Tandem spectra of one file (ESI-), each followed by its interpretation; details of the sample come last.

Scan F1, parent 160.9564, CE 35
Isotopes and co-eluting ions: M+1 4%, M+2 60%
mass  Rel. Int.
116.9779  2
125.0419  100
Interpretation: Ion formula probably C6H3Cl2O-. A better scan would help confirm this. Much of the strong signal is not assigned to this ion. RT 51.5 min.

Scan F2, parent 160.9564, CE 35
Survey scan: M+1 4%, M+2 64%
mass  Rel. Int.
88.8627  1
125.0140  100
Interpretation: Ion formula probably C6H3Cl2O-. A better scan would help confirm this. Much of the strong signal is not assigned to this ion. RT 51.5 min.

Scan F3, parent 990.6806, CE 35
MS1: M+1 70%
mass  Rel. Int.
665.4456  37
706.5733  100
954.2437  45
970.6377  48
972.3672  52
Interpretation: Ion formula probably C56H97NO11P-. Much of the strong signal is not assigned to this ion. RT 51.6 min.

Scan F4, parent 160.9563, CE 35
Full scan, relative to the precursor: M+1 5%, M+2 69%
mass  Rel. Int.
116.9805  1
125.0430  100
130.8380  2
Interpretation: Ion formula probably C6H3Cl2O-. A better scan would help confirm this. Much of the strong signal is not assigned to this ion. RT 51.6 min.

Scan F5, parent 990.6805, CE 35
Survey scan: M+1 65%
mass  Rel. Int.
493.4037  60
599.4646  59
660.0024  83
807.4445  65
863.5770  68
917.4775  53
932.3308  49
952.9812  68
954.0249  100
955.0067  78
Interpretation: Ion formula probably C56H97NO11P-. Much of the strong signal is not assigned to this ion. RT 51.6 min.

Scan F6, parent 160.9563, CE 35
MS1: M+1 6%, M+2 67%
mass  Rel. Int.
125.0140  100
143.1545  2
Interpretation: Ion formula probably C6H3Cl2O-. A better scan would help confirm this. Much of the strong signal is not assigned to this ion. RT 51.6 min.

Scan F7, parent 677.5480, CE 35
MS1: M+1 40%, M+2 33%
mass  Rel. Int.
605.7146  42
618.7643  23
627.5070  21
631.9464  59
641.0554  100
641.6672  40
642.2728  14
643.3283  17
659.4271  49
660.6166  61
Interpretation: Reads as inorganic or metal-containing ion. RT 51.7 min.

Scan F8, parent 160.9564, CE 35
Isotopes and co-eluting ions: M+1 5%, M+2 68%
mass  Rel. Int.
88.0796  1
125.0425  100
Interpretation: Ion formula probably C6H3Cl2O-. A better scan would help confirm this. Much of the strong signal is not assigned to this ion. RT 51.7 min.

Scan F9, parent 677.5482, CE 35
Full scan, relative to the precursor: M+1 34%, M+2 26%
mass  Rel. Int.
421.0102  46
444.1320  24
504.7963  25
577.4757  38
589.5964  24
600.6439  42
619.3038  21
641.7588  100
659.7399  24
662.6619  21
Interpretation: Reads as inorganic or metal-containing ion. RT 51.7 min.

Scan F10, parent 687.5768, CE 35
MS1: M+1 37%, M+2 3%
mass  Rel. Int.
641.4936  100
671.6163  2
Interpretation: Reads as inorganic or metal-containing ion. A better scan would help confirm this. RT 51.7 min.

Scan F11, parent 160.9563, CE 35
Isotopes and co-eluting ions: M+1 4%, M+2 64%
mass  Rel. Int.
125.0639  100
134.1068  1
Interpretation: Ion formula probably C6H3Cl2O-. May be an in-source fragment. Much of the strong signal is not assigned to this ion. RT 51.7 min.

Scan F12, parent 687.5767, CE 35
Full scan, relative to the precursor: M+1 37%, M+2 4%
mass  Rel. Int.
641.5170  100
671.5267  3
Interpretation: Reads as inorganic or metal-containing ion. A better scan would help confirm this. RT 51.7 min.

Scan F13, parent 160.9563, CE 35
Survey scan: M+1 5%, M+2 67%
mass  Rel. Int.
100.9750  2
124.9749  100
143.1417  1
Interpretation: Ion formula probably C6H3Cl2O-. May be an in-source fragment. Much of the strong signal is not assigned to this ion. RT 51.8 min.

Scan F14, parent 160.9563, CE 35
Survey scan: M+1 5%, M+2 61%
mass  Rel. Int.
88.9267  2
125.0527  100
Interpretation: Ion formula probably C6H3Cl2O-. May be an in-source fragment. Much of the strong signal is not assigned to this ion. RT 51.9 min.

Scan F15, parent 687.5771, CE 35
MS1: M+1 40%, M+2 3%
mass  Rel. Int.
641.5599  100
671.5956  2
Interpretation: Reads as inorganic or metal-containing ion. A better scan would help confirm this. RT 51.9 min.

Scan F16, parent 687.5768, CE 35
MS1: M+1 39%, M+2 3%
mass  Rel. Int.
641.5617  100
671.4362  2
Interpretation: Reads as inorganic or metal-containing ion. A better scan would help confirm this. RT 51.9 min.

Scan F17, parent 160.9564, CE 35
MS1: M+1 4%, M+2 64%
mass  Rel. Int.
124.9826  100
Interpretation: Composition C6H3Cl2O-; not identified further. May be an in-source fragment. Much of the strong signal is not assigned to this ion. RT 52.0 min.

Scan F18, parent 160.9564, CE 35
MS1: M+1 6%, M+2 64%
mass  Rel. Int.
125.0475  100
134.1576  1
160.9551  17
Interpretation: Ion formula probably C6H3Cl2O-. May be an in-source fragment. Much of the strong signal is not assigned to this ion. RT 52.0 min.

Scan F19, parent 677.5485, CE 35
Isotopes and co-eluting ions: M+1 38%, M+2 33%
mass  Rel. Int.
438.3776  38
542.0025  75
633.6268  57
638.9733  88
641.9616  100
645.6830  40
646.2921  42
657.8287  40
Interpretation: Reads as inorganic or metal-containing ion. RT 52.0 min.

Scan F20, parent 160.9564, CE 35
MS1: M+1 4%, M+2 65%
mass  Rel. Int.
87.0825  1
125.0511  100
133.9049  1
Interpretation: Ion formula probably C6H3Cl2O-. May be an in-source fragment. Much of the strong signal is not assigned to this ion. RT 52.0 min.

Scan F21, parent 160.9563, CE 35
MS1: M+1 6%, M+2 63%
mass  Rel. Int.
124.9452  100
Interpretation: Ion formula probably C6H3Cl2O-. May be an in-source fragment. Much of the strong signal is not assigned to this ion. RT 52.1 min.

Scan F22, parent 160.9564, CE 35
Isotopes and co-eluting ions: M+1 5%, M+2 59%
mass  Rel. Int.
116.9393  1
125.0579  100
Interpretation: Ion formula probably C6H3Cl2O-. May be an in-source fragment. Much of the strong signal is not assigned to this ion. RT 52.1 min.

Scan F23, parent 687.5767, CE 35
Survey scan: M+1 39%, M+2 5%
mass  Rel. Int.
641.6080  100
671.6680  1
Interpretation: Reads as inorganic or metal-containing ion. A better scan would help confirm this. RT 52.1 min.

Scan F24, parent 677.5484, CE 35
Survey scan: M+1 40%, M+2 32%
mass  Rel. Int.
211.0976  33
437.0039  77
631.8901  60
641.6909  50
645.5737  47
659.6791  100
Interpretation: Reads as inorganic or metal-containing ion. RT 52.2 min.

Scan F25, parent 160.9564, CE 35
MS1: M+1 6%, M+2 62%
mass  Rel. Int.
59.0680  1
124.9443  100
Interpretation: Ion formula probably C6H3Cl2O-. May be an in-source fragment. Much of the strong signal is not assigned to this ion. RT 52.2 min.

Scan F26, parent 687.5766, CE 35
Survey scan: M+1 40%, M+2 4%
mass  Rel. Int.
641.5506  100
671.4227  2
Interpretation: Reads as inorganic or metal-containing ion. A better scan would help confirm this. RT 52.3 min.

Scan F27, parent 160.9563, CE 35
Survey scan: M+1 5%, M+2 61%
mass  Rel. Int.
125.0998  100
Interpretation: Ion formula probably C6H3Cl2O-. May be an in-source fragment. Much of the strong signal is not assigned to this ion. RT 52.4 min.

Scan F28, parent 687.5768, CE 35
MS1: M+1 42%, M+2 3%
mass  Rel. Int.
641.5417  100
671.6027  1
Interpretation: Reads as inorganic or metal-containing ion. A better scan would help confirm this. RT 52.4 min.

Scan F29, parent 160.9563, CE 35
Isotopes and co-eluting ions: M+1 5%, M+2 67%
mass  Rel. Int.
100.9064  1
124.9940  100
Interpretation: Ion formula probably C6H3Cl2O-. May be an in-source fragment. Much of the strong signal is not assigned to this ion. RT 52.5 min.

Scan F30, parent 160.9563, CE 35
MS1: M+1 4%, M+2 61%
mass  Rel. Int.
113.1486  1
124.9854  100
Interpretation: Ion formula probably C6H3Cl2O-. May be an in-source fragment. Much of the strong signal is not assigned to this ion. RT 52.5 min.

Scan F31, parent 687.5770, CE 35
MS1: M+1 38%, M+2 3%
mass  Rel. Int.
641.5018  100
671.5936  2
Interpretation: Reads as inorganic or metal-containing ion. A better scan would help confirm this. RT 52.6 min.

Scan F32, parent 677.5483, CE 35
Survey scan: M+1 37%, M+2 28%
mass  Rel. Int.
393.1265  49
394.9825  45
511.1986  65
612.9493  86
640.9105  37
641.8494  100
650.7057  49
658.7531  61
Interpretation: Reads as inorganic or metal-containing ion. RT 52.6 min.

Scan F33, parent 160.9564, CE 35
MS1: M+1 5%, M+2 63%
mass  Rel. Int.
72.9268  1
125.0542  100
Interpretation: Ion formula probably C6H3Cl2O-. May be an in-source fragment. Much of the strong signal is not assigned to this ion. RT 52.7 min.

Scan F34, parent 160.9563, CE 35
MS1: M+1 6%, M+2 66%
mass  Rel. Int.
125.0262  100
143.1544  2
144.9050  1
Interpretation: Composition C6H3Cl2O-; not identified further. May be an in-source fragment. Much of the strong signal is not assigned to this ion. RT 52.7 min.

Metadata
Listed for the study as a whole: Jatropha curcas, blank sample
Mass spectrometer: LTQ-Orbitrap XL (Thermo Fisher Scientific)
Sample metadata: organism: Jatropha curcas; isolate: KDRI2022_SE15_JC0003; dev stage: stage 3; tissue: fruit
Dataset: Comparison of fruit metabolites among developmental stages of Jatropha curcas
